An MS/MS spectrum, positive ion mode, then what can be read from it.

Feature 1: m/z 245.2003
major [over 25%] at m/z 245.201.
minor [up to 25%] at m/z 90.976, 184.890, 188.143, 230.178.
Best ion formula, uncertain: C16H25N2+. RT = 11.8 min.
Assigned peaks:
- 188.143 = C13H18N+ (loss of C3H7N)
- 230.178 = C15H22N2+•
- 245.201 = C16H25N2+ precursor
Ranked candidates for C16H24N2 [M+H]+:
- Xylometazoline, Cc1cc(C(C)(C)C)cc(C)c1CC1=NCCN1: 0.26
- something else: 0.74

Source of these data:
Acquired on: Q Exactive
This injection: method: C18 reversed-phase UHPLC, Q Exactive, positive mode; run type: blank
Data set: SEED - Rat Cecum
Repository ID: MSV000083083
